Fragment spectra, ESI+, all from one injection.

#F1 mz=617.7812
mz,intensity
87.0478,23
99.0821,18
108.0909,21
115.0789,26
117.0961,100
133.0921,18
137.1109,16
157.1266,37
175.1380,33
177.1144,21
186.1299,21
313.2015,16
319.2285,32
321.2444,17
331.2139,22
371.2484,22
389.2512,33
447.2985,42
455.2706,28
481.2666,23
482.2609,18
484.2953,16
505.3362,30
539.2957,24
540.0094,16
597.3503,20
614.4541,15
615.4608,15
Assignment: Unknown. tR 8.7 min.

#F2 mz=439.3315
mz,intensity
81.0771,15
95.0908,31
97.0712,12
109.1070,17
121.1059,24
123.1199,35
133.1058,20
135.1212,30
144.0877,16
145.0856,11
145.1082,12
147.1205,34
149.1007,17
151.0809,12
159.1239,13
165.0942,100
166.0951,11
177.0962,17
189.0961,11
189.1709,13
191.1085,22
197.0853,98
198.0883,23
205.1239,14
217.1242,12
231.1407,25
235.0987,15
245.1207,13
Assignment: No confident match or formula. tR 7.0 min.

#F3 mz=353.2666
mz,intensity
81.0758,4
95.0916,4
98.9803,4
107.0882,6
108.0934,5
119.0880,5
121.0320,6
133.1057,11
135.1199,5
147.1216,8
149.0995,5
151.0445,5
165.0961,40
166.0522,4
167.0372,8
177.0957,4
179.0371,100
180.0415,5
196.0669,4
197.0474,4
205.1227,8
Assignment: Tentative composition C21H37O4+. A better scan would help confirm this. Some main peaks are unassigned, so the spectrum may be mixed. tR 6.5 min.

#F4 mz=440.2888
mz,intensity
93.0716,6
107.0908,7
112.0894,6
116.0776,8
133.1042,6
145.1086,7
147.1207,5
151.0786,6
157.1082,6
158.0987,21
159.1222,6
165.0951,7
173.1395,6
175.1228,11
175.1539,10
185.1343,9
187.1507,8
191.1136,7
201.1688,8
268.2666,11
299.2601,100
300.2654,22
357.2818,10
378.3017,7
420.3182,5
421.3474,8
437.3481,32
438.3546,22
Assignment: Unknown. tR 6.3 min.

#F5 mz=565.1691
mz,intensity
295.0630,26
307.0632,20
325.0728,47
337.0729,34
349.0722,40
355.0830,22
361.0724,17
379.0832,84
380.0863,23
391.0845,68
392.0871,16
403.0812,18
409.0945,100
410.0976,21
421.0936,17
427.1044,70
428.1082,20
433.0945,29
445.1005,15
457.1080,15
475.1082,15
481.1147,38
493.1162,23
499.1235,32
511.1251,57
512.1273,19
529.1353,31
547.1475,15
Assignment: Candidate ion formulas, none certain: C28H30NaO11+, score 0.13. tR 3.4 min.

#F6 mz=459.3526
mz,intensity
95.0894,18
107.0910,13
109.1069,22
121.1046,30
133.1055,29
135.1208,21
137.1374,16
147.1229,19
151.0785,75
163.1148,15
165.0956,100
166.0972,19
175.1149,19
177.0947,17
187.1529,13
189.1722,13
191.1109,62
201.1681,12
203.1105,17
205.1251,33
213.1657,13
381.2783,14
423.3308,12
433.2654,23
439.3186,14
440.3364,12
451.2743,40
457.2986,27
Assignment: Candidate ion formulas, none certain: C26H51O4S+, score 0.13. Mass differences fit 2 H2O to 423.3308. tR 7.1 min.

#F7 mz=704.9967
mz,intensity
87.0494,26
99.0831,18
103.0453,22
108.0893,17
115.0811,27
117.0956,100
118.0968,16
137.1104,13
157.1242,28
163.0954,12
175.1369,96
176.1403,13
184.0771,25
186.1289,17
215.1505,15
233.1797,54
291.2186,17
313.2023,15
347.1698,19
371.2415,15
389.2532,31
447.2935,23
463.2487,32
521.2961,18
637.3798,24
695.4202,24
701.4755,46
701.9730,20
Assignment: Candidate ion formulas, none certain: C19H22BrF3KN4O14+, score 1.00. If right, neutral C19H22BrF3N4O14, [M+K]+. Assuming C19H22BrF3KN4O14+: fragments: 157.1242 C9H17O2+, 137.1104 C5H14FN2O+. tR 8.2 min.

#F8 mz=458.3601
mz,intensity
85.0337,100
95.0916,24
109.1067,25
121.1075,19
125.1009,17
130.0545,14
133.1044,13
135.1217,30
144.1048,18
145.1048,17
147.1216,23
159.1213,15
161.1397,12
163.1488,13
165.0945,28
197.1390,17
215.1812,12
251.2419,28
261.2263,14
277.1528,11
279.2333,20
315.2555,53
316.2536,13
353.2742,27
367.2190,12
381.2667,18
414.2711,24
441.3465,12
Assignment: No annotation. tR 5.9 min.

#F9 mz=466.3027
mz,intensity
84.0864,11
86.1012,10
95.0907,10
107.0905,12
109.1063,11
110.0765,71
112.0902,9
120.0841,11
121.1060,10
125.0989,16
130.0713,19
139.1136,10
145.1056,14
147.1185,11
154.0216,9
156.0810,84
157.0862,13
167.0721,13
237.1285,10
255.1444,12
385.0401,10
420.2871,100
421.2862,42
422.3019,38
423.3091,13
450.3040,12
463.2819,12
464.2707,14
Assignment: No annotation. tR 4.5 min.

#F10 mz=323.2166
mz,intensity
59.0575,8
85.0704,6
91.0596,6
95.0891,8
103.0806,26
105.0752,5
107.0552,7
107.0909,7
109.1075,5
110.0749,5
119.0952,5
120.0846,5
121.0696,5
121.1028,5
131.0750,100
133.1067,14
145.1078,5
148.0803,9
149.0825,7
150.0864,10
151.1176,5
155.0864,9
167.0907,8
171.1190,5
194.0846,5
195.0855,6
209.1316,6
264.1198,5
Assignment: No confident match or formula. tR 4.1 min.

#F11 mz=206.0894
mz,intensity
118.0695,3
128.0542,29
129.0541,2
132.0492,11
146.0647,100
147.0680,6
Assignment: Candidate ion formulas, none certain: C8H11F3N3+, score 1.00. If right, neutral C8H10F3N3, [M+H]+. tR 3.9 min.

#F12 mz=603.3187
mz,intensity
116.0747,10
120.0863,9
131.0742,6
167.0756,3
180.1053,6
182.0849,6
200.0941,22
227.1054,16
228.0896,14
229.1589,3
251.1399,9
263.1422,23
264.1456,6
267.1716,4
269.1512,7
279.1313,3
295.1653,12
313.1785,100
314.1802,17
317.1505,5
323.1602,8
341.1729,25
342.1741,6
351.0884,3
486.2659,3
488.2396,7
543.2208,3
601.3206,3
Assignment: Likely formula C34H42N4O6 ([M+H]+, ion C34H43N4O6+). A better scan would help confirm this. tR 4.6 min.
Fragment ions: 200.0941 C9H14NO4+ | 227.1054 C10H15N2O4+ | 228.0896 C10H14NO5+ | 251.1399 C13H19N2O3+ | 269.1512 C13H21N2O4+ | 313.1785 C15H25N2O5+ | 323.1602 C16H23N2O5+ | 341.1729 C16H25N2O6+ | 488.2396 C32H30N3O2+

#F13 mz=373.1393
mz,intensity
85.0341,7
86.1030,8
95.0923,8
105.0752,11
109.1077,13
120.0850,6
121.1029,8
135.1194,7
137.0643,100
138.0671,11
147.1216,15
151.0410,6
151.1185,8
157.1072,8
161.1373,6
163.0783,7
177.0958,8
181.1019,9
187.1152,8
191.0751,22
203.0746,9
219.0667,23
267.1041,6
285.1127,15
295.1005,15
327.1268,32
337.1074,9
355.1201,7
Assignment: Likely calcium adduct ion: CaC12H29O10+. tR 4.1 min.

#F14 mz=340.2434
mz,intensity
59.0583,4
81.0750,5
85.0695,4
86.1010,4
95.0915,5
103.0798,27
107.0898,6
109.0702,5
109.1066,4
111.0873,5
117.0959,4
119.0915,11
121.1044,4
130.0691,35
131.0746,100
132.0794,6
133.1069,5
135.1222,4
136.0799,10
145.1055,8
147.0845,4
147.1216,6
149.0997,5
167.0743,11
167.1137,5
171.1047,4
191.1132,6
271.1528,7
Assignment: Candidate ion formulas, none certain: C18H34N3OS+, score 0.10. tR 4.1 min.

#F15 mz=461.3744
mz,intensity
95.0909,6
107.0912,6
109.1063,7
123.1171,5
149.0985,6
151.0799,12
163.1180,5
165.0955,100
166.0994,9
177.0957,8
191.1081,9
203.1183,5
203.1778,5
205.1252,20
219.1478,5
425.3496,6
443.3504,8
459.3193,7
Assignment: Tentative composition C28H49N2O3+. Some main peaks are unassigned, so the spectrum may be mixed. tR 7.5 min.

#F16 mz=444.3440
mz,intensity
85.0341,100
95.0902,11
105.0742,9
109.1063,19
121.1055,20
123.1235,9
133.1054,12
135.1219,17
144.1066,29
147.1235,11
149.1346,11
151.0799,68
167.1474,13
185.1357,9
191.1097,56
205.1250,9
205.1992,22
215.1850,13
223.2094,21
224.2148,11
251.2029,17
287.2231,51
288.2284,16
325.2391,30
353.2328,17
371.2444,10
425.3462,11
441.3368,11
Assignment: Not annotated. tR 6.0 min.

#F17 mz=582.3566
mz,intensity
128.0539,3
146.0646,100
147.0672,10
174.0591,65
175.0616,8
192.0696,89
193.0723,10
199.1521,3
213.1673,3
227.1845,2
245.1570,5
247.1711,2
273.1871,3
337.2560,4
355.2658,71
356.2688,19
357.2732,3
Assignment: Tentative composition C30H50N3O6S+. What was isolated is the M+2 isotope of that ion. tR 6.3 min.

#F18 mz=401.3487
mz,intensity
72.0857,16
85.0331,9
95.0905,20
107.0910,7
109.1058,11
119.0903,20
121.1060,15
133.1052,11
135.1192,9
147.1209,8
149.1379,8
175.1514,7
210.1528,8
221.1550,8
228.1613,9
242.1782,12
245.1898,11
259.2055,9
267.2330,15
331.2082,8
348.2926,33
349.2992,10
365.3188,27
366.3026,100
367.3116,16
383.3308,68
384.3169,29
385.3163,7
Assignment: Unknown. tR 4.8 min.

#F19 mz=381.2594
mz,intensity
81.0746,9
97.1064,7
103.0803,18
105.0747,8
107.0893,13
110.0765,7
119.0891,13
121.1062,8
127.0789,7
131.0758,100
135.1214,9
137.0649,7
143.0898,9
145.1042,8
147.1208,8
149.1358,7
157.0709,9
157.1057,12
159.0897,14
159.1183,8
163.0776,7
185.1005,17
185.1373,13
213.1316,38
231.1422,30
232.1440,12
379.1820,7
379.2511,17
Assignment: Candidate ion formulas, none certain: C21H37N2O2S+, score 0.13. tR 4.5 min.

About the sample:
Organism: Mus musculus
Mass spectrometer: impact
Run details: time: day 10 post-infection; latitude and longitude as deposited: 32.84 N, 117.26 W; infection phase: post; extract: 50% methanol; treatment: Trypanosoma cruzi infection (CL+Luc); material: feces; health: Chagas disease (infected); method: LC-MS C18 positive ESI, maXis Impact
Tags: Chagas, fecal, Trypanosoma cruzi
